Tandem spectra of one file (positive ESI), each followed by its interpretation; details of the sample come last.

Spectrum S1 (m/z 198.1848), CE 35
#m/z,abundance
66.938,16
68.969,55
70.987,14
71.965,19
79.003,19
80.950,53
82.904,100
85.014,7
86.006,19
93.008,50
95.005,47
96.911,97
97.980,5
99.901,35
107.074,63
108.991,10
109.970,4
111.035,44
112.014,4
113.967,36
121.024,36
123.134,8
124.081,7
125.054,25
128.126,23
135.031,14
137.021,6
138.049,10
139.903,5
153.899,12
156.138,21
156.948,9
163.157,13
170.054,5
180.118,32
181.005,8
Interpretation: Best ion formula, uncertain: C12H24NO+. This scan alone may not settle the call. Much of the strong signal is not assigned to this ion. RT 8.0 min.

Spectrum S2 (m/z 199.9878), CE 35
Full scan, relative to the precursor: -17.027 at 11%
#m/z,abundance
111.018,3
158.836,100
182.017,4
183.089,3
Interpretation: Reads as inorganic or metal-containing ion. This scan alone may not settle the call. RT 8.1 min.

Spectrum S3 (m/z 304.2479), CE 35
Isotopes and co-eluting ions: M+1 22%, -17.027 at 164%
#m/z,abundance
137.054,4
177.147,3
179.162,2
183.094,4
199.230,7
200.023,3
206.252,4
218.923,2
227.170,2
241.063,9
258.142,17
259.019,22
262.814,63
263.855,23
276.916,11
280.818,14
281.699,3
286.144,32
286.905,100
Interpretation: Best ion formula, uncertain: C16H34NO4+. This ion alone may not settle the call. Much of the strong signal is not assigned to this ion. RT 8.2 min.

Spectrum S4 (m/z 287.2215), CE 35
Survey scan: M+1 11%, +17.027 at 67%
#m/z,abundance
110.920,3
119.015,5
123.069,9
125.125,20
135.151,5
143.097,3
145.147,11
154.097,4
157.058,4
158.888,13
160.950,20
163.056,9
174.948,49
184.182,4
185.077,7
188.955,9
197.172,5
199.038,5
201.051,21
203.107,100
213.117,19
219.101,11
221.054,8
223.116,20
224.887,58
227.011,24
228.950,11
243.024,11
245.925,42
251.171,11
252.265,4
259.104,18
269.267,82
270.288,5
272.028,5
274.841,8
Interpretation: Best ion formula, uncertain: C16H31O4+. This scan alone may not settle the call. Much of the strong signal is not assigned to this ion. RT 8.2 min.

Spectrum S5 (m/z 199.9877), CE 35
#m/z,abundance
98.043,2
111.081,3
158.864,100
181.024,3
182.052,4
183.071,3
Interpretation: Reads as inorganic or metal-containing ion. This scan alone may not settle the call. RT 8.2 min.

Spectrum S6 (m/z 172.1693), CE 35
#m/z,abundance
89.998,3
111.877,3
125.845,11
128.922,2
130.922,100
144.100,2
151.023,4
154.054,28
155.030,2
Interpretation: Best ion formula, uncertain: C10H22NO+. This scan alone may not settle the call. Much of the strong signal is not assigned to this ion. RT 8.3 min.

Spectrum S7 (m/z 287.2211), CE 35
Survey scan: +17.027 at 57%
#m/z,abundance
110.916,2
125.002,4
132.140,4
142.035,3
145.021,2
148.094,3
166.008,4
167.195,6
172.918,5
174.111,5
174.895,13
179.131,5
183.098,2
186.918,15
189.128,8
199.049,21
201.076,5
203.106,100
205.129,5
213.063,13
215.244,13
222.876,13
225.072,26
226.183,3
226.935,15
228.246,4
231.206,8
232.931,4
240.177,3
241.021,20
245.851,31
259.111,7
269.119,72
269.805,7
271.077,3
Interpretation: Best ion formula, uncertain: C16H31O4+. This scan alone may not settle the call. Much of the strong signal is not assigned to this ion. RT 8.4 min.

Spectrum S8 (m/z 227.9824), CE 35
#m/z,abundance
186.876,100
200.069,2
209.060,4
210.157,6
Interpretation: Reads as inorganic or metal-containing ion. This scan alone may not settle the call. RT 8.4 min.

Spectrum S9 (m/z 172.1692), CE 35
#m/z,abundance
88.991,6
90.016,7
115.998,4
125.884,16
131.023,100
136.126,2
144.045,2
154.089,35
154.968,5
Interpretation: Best ion formula, uncertain: C10H22NO+. Much of the strong signal is not assigned to this ion. RT 8.4 min.

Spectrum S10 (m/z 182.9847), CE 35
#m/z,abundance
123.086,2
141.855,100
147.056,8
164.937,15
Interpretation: Reads as inorganic or metal-containing ion. This scan alone may not settle the call. The spectrum may be mixed. RT 8.4 min.

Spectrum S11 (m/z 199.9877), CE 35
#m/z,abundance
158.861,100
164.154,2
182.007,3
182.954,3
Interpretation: Reads as inorganic or metal-containing ion. This scan alone may not settle the call. RT 8.7 min.

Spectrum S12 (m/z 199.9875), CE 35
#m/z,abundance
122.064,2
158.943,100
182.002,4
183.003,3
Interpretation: Reads as inorganic or metal-containing ion. This scan alone may not settle the call. RT 8.7 min.

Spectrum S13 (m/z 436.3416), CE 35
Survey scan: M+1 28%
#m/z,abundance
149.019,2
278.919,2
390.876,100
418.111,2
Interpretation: Best ion formula, uncertain: C26H46NO4+. Much of the strong signal is not assigned to this ion. RT 8.8 min.

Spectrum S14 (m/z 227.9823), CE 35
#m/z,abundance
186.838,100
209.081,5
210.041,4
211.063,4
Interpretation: Reads as inorganic or metal-containing ion. This scan alone may not settle the call. RT 8.8 min.

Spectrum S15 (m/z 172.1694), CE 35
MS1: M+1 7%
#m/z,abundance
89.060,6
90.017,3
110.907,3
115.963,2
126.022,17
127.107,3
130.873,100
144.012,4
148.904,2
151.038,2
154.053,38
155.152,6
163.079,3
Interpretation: Best ion formula, uncertain: C10H22NO+. Much of the strong signal is not assigned to this ion. RT 8.8 min.

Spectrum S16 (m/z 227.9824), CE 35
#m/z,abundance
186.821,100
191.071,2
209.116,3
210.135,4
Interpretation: Reads as inorganic or metal-containing ion. This scan alone may not settle the call. RT 8.8 min.

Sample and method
Listed for the study as a whole: Petroselinum crispum, blank sample
Instrument: LTQ-FT (Thermo Fisher Scientific)
Sample: treatment: greenhouse grown; organism: Petroselinum crispum; cultivar: Paramount; tissue: shoot
Project: LC-MS analysis of parsley
Repository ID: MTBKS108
